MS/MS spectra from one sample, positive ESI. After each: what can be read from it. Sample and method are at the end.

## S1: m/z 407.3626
88.115 : 2
123.116 : 6 [C9H15+]
208.033 : 2
268.225 : 2
286.970 : 2
329.225 : 2
334.275 : 19 [C21H36NO2+ (C4H11N lost)]
389.280 : 2
390.114 : 3
407.361 : 100 [precursor]
ID: Ion formula probably C25H47N2O2+. Estimated probability 0.69. Elutes at 1.5 min.
Ranked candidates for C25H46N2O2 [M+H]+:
CCCCCCCCCCCCC1CC(=O)N(C2CC(C)(C)NC(C)(C)C2)C1=O: 34%
CCCCCCCCCCCCn1c(O)cc(C2CC(C)(C)NC(C)(C)C2)c1O: 11%
CCC(C)(C)C1C(=O)N(C2CC(C)(C)NC(C)(C)C2)C(=O)C1CC(C)C(C)(C)C: 7%
CCC(CC1C(=O)N(C2CC(C)(C)NC(C)(C)C2)C(=O)C1C(C)(C)C)C(C)(C)C: 5%
not listed: 43%

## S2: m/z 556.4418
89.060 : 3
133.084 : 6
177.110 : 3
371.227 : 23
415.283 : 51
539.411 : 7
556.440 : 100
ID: Ion formula probably C28H62NO9+. This scan alone may not settle the call. Elutes at 1.5 min.

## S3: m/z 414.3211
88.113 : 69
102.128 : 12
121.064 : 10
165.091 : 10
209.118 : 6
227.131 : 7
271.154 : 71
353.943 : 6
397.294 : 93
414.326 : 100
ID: Precursor loses NH3 to 397.294. Candidate ion formulas, none certain: C23H44NO5+ (score 0.90, explains 82%). If C23H44NO5+: main product ions: 397.294 C23H41O5+, 271.154 C14H23O5+, 209.118 C12H17O3+, 165.091 C10H13O2+, 121.064 C8H9O+. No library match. Elutes at 1.5 min.

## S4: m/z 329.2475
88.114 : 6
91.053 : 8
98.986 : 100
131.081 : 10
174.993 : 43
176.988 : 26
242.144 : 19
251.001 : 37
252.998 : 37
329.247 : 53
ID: Ion formula probably C22H33O2+. This spectrum alone may not be enough to confirm it. Some main peaks are unassigned, so the spectrum may be mixed. Elutes at 1.6 min.

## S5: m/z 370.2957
88.113 : 18
121.065 : 24 [C8H9O+]
165.089 : 18
183.105 : 8
227.126 : 100 [C12H19O4+ (C9H21N lost)]
312.173 : 9
335.303 : 13
352.317 : 9
353.264 : 23
370.296 : 75 [precursor]
ID: C21H40NO4+; most likely C21H36O4 as [M+NH4]+. No structure assigned. This scan alone may not settle the call. Estimated probability 0.89. Elutes at 1.6 min.
Ranked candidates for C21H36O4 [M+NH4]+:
CCCCCCC(C)(C)c1ccc(OCCOCCOCCO)cc1: 35%
not listed: 65%

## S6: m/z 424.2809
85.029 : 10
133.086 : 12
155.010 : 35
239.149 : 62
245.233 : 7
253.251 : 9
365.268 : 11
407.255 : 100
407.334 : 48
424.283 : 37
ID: Precursor loses NH3 to 407.255. Low-mass fragments fit 85.029 C4H5O2+. No formula scored well. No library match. Elutes at 1.6 min.

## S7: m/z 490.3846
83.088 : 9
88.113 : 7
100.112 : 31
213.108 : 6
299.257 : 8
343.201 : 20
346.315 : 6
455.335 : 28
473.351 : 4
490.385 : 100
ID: Ion formula probably C30H52NO4+. This scan alone may not settle the call. Elutes at 1.7 min.

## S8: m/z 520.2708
105.071 : 11 [C8H9+]
119.085 : 15 [C9H11+]
249.113 : 13 [C14H17O4+]
369.165 : 9
383.197 : 5
460.257 : 5
503.243 : 100 [C31H35O6+ (NH3 lost)]
503.335 : 6
520.274 : 18 [precursor]
ID: Ion formula probably C31H38NO6+. Estimated probability 0.58. Elutes at 1.7 min.

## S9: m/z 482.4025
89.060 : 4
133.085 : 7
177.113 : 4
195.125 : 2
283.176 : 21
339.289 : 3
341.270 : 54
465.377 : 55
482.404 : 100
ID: Precursor loses NH3 to 465.377. Low-mass fragments fit 89.060 C4H9O2+. No formula scored well. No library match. Elutes at 1.7 min.

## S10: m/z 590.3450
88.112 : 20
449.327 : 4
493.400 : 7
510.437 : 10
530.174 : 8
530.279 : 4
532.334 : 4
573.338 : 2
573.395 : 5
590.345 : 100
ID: Precursor loses C2H8NO4P to 449.327. Low-mass fragments fit 88.112 C5H14N+. No formula scored well. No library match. Elutes at 1.8 min.

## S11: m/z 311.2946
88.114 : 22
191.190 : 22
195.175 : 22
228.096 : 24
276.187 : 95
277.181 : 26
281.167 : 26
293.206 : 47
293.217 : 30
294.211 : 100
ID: Ion formula probably C20H39O2+. Elutes at 1.8 min.

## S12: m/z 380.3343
88.112 : 7
89.061 : 7
102.128 : 10
133.085 : 9
195.123 : 31 [C8H19O5+ (C12H27N lost)]
251.046 : 36
279.089 : 10
320.198 : 10
363.311 : 100 [C20H43O5+ (NH3 lost)]
380.338 : 39 [precursor]
ID: [M+NH4]+ of C20H42O5; probably 3,6,9,12-Tetraoxatetracosan-1-ol, CCCCCCCCCCCCOCCOCCOCCOCCO or a near isomer. Estimated probability 0.77. Elutes at 1.8 min.
Ranked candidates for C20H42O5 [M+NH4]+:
3,6,9,12-Tetraoxatetracosan-1-ol, CCCCCCCCCCCCOCCOCCOCCOCCO: 77%
2-[2-[2-[2-(3-methylundecoxy)ethoxy]ethoxy]ethoxy]ethanol, CCCCCCCCC(C)CCOCCOCCOCCOCCO: 3%
not listed: 20%

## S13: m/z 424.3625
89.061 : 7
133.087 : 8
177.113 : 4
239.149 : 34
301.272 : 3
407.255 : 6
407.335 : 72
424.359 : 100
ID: Precursor loses NH3 to 407.335. Low-mass fragments fit 89.061 C4H9O2+. No formula scored well. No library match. Elutes at 1.8 min.

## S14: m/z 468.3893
88.113 : 2
89.060 : 5
133.086 : 8
177.112 : 3
239.149 : 2 [C10H23O6+]
283.175 : 36 [C12H27O7+ (C12H27N lost)]
408.216 : 3
451.361 : 25 [C24H51O7+ (NH3 lost)]
468.387 : 100 [precursor]
ID: [M+NH4]+ of C24H50O7; a weak lead is Hexaethylene glycol monododecyl ether, CCCCCCCCCCCCOCCOCCOCCOCCOCCOCCO or something close to it. Estimated probability 0.51. Elutes at 1.8 min.
Ranked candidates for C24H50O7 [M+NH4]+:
Hexaethylene glycol monododecyl ether, CCCCCCCCCCCCOCCOCCOCCOCCOCCOCCO: 27%
CCCCCCCCCCC(C)OCCOCCOCCOCCOCCOCCO (in silico): 4%
CCCCCCCC(CCCC)OCCOCCOCCOCCOCCOCCO: 3%
not listed: 66%

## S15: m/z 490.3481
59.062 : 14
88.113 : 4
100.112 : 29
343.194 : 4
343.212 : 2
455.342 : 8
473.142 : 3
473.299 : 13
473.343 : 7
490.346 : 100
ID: Low-mass fragments fit 100.112 C6H14N+, 88.113 C5H14N+. No formula scored well. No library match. Elutes at 1.9 min.

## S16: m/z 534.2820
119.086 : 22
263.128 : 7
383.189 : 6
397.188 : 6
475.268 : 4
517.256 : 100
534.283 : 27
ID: Precursor loses NH3 to 517.256. Low-mass fragments fit 119.086 C9H11+. Candidate ion formulas, none certain: C27H40N3O8+ (score 0.19, explains 95%). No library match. Elutes at 1.9 min.

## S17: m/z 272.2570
86.062 : 5
88.117 : 5
100.077 : 8 [C5H10NO+ (C11H24O lost)]
102.129 : 7 [C6H16N+ (C10H18O2 lost)]
219.207 : 4
254.247 : 100 [C16H32NO+ (H2O lost)]
255.230 : 12 [C16H31O2+ (NH3 lost)]
272.259 : 93 [precursor]
ID: Ion formula probably C16H34NO2+. Another ion of the same compound would help confirm this. Estimated probability 0.77. Elutes at 1.9 min.

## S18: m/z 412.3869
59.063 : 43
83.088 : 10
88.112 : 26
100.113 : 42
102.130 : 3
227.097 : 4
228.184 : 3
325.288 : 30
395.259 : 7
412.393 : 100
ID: Low-mass fragments fit 100.113 C6H14N+, 88.112 C5H14N+. No formula scored well. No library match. Elutes at 1.9 min.

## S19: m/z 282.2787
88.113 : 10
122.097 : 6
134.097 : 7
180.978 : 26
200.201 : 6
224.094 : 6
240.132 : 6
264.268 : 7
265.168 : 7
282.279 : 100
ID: Ion formula probably C18H36NO+. Elutes at 1.9 min.

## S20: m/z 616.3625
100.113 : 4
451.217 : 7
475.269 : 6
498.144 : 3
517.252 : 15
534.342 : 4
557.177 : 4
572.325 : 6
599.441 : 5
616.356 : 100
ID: Low-mass fragments fit 100.113 C6H14N+. No formula scored well. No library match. Elutes at 2.0 min.

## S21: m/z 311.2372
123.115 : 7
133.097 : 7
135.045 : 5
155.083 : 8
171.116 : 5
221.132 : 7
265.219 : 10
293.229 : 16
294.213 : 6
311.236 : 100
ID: Ion formula probably C22H31O+. Elutes at 2.0 min.

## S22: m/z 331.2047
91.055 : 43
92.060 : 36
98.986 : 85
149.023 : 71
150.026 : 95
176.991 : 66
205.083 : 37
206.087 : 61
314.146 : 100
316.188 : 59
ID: Low-mass fragments fit 91.055 C7H7+. Often a marker: 91.055 (benzyl or tropylium); isomers are possible. No formula scored well. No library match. Elutes at 2.0 min.

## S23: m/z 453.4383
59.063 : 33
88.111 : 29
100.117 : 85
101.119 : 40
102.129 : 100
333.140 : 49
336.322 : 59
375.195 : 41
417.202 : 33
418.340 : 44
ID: Low-mass fragments fit 102.129 C6H16N+, 88.111 C5H14N+. No formula scored well. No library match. Elutes at 2.0 min.

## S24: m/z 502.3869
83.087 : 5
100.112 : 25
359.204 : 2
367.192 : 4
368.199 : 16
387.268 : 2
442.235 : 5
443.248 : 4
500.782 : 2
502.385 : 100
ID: Low-mass fragments fit 100.112 C6H14N+, 83.087 C6H11+. No formula scored well. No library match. Elutes at 2.0 min.

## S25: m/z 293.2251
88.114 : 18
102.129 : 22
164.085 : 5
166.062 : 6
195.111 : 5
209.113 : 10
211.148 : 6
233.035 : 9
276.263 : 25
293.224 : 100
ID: Ion formula probably C22H29+. Another ion of the same compound would help confirm this. Elutes at 2.0 min.

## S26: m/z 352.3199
55.056 : 3
67.056 : 3
81.070 : 3 [C6H9+]
95.086 : 4 [C7H11+]
109.103 : 3
209.192 : 3
317.278 : 9
335.294 : 53 [C22H39O2+ (NH3 lost)]
337.160 : 9
352.322 : 100 [precursor]
ID: Ion formula probably C22H42NO2+. This scan alone may not settle the call. Estimated probability 0.82. Elutes at 2.0 min.

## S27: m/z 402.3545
283.264 : 79 [C18H35O2+ (C5H13NO2 lost)]
402.356 : 100 [precursor]
ID: Ion formula probably C23H48NO4+. Estimated probability 0.51. Elutes at 2.0 min.

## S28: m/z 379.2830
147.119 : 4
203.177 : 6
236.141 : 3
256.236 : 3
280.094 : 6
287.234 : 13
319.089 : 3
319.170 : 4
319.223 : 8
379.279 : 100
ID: No formula scored well. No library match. Elutes at 2.2 min.

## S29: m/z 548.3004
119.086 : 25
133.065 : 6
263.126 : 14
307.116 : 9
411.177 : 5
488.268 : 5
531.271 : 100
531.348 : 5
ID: Low-mass fragments fit 119.086 C9H11+. No formula scored well. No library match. Elutes at 2.2 min.

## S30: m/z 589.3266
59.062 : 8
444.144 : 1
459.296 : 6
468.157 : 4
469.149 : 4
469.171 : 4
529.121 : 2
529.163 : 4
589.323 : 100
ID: Ion formula probably C35H45N2O6+. Another ion of the same compound would help confirm this. Elutes at 2.2 min.

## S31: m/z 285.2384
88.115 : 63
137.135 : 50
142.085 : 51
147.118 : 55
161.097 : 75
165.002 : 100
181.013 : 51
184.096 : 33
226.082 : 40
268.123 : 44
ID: No formula scored well. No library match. Elutes at 2.2 min.

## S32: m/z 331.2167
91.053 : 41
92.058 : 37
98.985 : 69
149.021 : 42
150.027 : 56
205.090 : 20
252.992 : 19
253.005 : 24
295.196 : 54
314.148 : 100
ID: Precursor loses 2 H2O to 295.196. No formula scored well. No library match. Elutes at 2.2 min.

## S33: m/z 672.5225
89.061 : 2
133.087 : 2
177.112 : 3 [C8H17O4+]
184.072 : 2 [C9H12O4+•]
296.201 : 2 [C20H26NO+]
489.342 : 3
613.332 : 2
637.454 : 2
655.501 : 17 [C34H71O11+ (NH3 lost)]
672.522 : 100 [precursor]
ID: C34H74NO11+; most likely C34H70O11 as [M+NH4]+. No structure assigned. Likely class: Organooxygen compounds. This scan alone may not settle the call. Estimated probability 0.85. Elutes at 2.3 min.
Ranked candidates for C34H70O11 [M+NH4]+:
CCCCCCCCCCCCCCOCCOCCOCCOCCOCCOCCOCCOCCOCCOCCO: 44%
not listed: 56%

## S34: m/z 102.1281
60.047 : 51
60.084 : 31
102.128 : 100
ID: Ion formula probably C6H16N+. Elutes at 2.3 min.

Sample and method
Source: Mus musculus
Sample metadata: health: diabetic; genotype: db/db; enos background: +/+; material: retina
Study: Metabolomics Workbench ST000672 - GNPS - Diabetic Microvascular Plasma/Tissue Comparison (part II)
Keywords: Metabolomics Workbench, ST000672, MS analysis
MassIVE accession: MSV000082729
